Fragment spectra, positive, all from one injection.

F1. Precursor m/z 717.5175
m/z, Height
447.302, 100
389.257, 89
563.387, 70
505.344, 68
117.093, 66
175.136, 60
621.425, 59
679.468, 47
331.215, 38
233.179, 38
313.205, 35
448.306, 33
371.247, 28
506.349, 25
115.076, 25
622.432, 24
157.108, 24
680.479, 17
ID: Low-mass fragments fit 117.093 C6H13O2+. No formula scored well. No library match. Elutes at 553 s.

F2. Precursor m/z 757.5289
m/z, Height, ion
757.529, 100, C42H75N2NaO6P+ (precursor)
447.295, 2, 
621.424, 2, 
505.335, 2, 
679.465, 1, 
186.125, 1, C11H17NNa+
157.108, 1, 
117.091, 1, C6H13O2+
389.261, 1, 
563.392, 1, 
755.467, 1, 
737.504, 1, 
622.433, 1, 
337.109, 1, 
175.139, 1, 
313.202, 1, 
445.285, 1, 
331.214, 1, 
ID: Ion formula probably C42H75N2NaO6P+. Another ion of the same compound would help confirm this. Estimated probability 0.86. Elutes at 563 s.

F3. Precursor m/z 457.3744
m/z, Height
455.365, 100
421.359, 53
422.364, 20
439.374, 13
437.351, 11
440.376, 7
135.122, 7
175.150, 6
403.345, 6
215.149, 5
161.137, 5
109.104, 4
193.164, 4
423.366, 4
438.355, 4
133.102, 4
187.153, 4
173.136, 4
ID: Formula candidates: C24H49N4O4+ 0.14. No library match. Elutes at 483 s.

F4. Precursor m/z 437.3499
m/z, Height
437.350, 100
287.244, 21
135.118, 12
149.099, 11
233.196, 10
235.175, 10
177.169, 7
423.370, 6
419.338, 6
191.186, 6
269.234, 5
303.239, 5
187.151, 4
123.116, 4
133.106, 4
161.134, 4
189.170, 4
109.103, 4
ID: Neutral losses: H2O to 419.338. Low-mass fragments fit 135.118 C10H15+, 109.103 C8H13+. No formula scored well. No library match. Elutes at 534 s.

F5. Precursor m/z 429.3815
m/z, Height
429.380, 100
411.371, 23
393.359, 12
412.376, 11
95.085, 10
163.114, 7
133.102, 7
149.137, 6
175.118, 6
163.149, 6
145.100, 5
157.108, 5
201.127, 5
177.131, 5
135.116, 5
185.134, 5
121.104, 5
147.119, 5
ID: Neutral losses: H2O to 411.371, 2 H2O to 393.359. Formula candidates: C23H49N4O3+ 0.12. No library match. Elutes at 563 s.

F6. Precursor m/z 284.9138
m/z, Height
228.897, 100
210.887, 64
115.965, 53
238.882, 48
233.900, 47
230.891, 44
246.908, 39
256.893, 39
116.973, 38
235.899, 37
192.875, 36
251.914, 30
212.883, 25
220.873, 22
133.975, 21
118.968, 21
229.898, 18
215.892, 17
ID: Likely inorganic or metal-containing ion. Estimated probability 0.80. Elutes at 603 s.

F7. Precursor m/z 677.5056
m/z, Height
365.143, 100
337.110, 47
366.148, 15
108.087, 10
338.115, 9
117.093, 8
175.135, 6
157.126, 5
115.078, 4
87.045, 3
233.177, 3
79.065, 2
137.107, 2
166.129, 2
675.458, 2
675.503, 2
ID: Ion formula probably C37H70N2NaO7+. This scan alone may not settle the call. Elutes at 540 s.

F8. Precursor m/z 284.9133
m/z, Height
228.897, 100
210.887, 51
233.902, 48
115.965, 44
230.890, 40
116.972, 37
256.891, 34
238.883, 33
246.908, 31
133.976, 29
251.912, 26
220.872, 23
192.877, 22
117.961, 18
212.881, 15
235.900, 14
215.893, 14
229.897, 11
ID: Likely inorganic or metal-containing ion. Estimated probability 0.80. Elutes at 633 s.

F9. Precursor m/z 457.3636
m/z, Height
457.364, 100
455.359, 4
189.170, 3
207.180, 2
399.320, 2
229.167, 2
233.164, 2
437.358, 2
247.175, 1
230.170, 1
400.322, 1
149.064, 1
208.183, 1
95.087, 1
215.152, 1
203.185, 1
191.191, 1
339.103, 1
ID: Neutral losses: HF to 437.358. Low-mass fragments fit 95.087 C7H11+. No formula scored well. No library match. Elutes at 456 s.

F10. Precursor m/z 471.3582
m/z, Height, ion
411.339, 100, C27H43N2O+ loss of C2H4O2
369.324, 52, 
383.343, 51, C26H43N2+ loss of C3H4O3
149.100, 44, 
453.352, 36, C29H45N2O2+ loss of H2O
412.345, 34, 
469.355, 30, 
113.025, 29, C5H5O3+
273.234, 24, C18H29N2+
340.284, 24, C20H38NO3+
159.123, 24, 
ID: Ion formula probably C29H47N2O3+. This scan alone may not settle the call. Estimated probability 0.79. Elutes at 481 s.

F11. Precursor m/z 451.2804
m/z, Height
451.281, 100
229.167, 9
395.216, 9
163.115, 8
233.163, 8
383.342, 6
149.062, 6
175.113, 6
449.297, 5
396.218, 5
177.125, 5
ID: Ion formula probably C27H40NaO4+. Another ion of the same compound would help confirm this. Elutes at 471 s.

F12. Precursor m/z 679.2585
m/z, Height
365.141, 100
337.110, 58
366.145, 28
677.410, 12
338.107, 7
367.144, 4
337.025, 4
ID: Formula candidates: C31H44NaO15+ 0.08. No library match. Elutes at 592 s.

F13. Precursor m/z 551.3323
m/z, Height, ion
551.333, 100, C33H44FN2O4+ (precursor)
477.256, 11, C29H34FN2O3+ loss of C4H10O
449.259, 9, 
549.322, 9, 
451.278, 8, 
495.252, 5, 
549.384, 4, 
493.249, 4, C29H34FN2O4+ loss of C4H10
338.121, 4, C20H17FNO3+
478.252, 4, 
421.186, 3, C26H26FO4+
450.254, 3, 
548.365, 3, 
393.195, 2, 
339.112, 2, C19H16FN2O3+
ID: Ion formula probably C33H44FN2O4+. This scan alone may not settle the call. Estimated probability 0.71. Elutes at 504 s.
Structure candidates for C33H43FN2O4 [M+H]+, most likely first: Cc1nc2c(cc(C3CCC(C)(C)CC3)n2C)c(-c2cc(F)c3c(c2C)CCCO3)c1C(OC(C)(C)C)C(=O)O (0.27) | not listed (0.73)

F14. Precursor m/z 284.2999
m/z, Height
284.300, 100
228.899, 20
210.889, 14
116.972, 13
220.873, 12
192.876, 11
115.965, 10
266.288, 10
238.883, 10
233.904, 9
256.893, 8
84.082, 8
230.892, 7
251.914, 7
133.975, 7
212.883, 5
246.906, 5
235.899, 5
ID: Likely inorganic or metal-containing ion. Estimated probability 0.80. Elutes at 559 s.

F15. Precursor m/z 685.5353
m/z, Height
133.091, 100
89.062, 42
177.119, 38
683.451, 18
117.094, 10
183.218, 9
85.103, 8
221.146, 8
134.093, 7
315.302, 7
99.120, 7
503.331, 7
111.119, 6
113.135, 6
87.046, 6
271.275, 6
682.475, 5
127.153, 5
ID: Low-mass fragments fit 111.119 C8H15+, 85.103 C6H13+. No formula scored well. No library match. Elutes at 437 s.

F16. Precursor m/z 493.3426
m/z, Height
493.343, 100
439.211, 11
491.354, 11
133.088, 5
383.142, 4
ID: Ion formula probably C29H46N2NaO3+. Another ion of the same compound would help confirm this. Elutes at 481 s.

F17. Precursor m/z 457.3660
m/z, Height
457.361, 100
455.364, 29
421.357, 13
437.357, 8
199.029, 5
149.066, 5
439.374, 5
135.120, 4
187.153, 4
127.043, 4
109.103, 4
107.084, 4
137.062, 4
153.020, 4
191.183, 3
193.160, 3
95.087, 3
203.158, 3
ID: Neutral losses: HF to 437.357. Low-mass fragments fit 109.103 C8H13+, 95.087 C7H11+. No formula scored well. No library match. Elutes at 491 s.

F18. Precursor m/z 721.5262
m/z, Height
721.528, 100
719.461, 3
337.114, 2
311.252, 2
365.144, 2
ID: Ion formula probably C40H74NaO9+. Another ion of the same compound would help confirm this. Elutes at 479 s.

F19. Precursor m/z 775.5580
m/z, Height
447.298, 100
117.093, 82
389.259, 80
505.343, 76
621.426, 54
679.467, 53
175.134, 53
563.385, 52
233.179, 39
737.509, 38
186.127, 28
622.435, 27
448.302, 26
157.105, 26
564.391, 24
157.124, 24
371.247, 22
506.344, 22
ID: No formula scored well. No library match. Elutes at 574 s.

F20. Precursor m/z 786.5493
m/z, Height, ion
786.548, 100, C44H78NNaO7P+ (precursor)
563.393, 2, 
621.425, 2, 
447.297, 1, 
389.255, 1, 
505.345, 1, 
737.510, 1, 
157.121, 1, C9H17O2+
117.093, 1, C6H13O2+
175.140, 1, 
186.125, 1, C11H17NNa+
337.111, 1, 
678.458, 1, 
331.213, 1, 
679.467, 1, 
157.104, 1, 
783.607, 1, 
215.147, 1, 
ID: Ion formula probably C44H78NNaO7P+. Another ion of the same compound would help confirm this. Estimated probability 0.72. Elutes at 578 s.

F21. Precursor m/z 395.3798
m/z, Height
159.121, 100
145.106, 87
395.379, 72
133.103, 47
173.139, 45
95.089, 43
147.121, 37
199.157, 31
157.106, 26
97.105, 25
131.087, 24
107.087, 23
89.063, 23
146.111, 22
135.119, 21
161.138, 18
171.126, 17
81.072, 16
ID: Low-mass fragments fit 135.119 C10H15+, 107.087 C8H11+, 81.072 C6H9+. No formula scored well. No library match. Elutes at 466 s.

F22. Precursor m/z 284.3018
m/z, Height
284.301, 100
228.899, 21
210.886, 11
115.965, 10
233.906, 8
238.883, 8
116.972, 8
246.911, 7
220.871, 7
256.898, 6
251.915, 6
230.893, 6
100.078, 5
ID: Likely inorganic or metal-containing ion. This scan alone may not settle the call. Estimated probability 0.75. Elutes at 507 s.

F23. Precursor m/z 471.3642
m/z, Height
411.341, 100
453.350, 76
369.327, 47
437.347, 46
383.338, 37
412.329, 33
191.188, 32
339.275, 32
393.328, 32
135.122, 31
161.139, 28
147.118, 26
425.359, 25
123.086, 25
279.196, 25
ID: Neutral losses: CH2O2 to 425.359, C2H4O2 to 411.341. No formula scored well. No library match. Elutes at 480 s.

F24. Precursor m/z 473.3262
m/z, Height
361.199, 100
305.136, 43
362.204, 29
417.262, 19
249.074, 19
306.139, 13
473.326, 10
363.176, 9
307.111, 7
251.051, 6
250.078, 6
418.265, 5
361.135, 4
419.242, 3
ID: Neutral losses: C4H8 to 417.262. No formula scored well. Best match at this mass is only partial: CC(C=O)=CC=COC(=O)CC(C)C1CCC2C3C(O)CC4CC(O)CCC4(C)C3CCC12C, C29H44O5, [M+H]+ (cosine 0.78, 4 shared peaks). Elutes at 556 s.

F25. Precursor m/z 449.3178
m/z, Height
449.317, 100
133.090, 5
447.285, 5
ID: Ion formula probably C29H46KO+. Another ion of the same compound would help confirm this. Elutes at 484 s.

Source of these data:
Organism or sample type: Homo sapiens
Acquired on: maXis
Study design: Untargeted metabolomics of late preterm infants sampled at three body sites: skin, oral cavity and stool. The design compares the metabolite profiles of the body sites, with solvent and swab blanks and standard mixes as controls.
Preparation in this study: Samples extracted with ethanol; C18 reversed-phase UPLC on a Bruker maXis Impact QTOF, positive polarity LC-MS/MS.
Run details: clinical group: healthy late preterm infant; method: C18 RP-UPLC maXis Impact positive mode; material: skin swab
